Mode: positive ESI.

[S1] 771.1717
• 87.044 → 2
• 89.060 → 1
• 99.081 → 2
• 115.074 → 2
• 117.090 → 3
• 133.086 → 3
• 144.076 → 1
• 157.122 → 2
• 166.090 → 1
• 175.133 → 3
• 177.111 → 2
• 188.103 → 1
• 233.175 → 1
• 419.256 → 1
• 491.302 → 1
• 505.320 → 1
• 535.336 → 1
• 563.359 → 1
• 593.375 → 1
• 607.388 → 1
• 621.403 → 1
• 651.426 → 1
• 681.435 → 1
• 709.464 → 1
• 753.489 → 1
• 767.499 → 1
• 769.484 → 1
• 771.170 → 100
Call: By mass alone: 89.060 C4H9O2+, 87.044 C4H7O2+. Commonly read as 89.060 (polyethylene glycol unit), though other structures fit. No confident formula. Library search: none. tR 9.6 min.

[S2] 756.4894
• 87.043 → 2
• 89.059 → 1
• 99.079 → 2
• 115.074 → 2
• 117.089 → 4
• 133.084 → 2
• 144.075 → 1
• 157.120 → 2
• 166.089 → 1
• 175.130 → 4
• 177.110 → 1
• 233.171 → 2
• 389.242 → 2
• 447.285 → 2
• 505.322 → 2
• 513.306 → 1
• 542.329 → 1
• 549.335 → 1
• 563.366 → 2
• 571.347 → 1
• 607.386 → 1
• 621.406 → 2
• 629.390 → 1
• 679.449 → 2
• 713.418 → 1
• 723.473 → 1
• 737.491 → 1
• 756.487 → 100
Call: By mass alone: 89.059 C4H9O2+, 87.043 C4H7O2+. Commonly read as 89.059 (polyethylene glycol unit), though other structures fit. No confident formula. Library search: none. tR 9.6 min.

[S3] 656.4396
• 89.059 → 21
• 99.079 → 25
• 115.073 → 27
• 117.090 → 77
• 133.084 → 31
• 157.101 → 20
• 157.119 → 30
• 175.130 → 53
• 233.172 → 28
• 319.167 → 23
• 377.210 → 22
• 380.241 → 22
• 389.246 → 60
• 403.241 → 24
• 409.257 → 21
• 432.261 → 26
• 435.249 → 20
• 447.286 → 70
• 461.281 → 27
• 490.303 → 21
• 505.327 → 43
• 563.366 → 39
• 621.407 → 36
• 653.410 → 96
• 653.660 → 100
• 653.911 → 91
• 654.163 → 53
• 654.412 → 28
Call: By mass alone: 157.101 C12H13+, 89.059 C4H9O2+. Commonly read as 89.059 (polyethylene glycol unit), though other structures fit. No confident formula. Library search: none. tR 9.6 min.

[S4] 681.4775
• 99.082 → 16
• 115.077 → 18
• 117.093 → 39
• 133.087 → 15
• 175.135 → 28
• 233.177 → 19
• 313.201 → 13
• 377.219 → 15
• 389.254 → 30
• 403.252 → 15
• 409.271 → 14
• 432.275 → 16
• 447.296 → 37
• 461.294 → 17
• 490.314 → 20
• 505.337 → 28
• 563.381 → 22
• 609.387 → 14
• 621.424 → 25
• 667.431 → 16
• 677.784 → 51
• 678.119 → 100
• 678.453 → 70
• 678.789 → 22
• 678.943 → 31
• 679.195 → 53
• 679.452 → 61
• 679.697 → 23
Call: By mass alone: 133.087 C6H13O3+, 117.093 C6H13O2+, 115.077 C6H11O2+, 99.082 C6H11O+. No confident formula. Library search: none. tR 9.8 min.

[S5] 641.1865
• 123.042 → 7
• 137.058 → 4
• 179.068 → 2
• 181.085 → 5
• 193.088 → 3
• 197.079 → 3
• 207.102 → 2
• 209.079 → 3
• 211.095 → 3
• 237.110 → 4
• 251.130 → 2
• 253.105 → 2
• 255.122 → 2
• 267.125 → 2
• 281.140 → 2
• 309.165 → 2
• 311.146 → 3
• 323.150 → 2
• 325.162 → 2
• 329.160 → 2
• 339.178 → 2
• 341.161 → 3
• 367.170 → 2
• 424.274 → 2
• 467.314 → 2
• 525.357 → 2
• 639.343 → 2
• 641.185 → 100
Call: Candidate ion formulas, none certain: C30H34NaO14+ (87% of fragment height). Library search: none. tR 12.2 min.

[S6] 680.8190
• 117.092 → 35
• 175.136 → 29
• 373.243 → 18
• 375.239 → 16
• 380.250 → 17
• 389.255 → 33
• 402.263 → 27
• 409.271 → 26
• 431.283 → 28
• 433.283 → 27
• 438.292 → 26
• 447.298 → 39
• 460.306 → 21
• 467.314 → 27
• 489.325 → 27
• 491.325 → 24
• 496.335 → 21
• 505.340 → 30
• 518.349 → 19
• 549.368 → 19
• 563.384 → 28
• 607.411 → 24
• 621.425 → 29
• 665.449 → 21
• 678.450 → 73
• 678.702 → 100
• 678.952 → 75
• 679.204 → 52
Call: By mass alone: 117.092 C6H13O2+. No confident formula. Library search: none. tR 10.5 min.

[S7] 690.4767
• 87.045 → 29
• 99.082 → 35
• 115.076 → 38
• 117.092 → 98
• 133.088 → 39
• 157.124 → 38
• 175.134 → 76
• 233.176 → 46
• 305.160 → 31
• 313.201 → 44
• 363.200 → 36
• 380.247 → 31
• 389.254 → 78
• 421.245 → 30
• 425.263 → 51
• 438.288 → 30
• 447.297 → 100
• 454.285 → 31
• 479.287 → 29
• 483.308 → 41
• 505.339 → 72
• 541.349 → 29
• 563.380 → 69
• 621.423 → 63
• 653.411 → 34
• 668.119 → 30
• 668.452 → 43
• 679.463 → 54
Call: By mass alone: 157.124 C9H17O2+, 117.092 C6H13O2+, 115.076 C6H11O2+, 99.082 C6H11O+, 87.045 C4H7O2+. No confident formula. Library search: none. tR 9.8 min.

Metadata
Sample origin: Mus musculus
Instrument: maXis
Study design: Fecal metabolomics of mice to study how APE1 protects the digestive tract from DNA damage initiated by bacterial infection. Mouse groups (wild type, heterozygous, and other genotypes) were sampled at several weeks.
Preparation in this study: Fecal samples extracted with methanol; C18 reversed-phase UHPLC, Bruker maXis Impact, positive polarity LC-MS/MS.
Extract: methanol
Material: feces
Method: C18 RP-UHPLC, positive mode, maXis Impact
Dataset: SEED Mouse Fecal
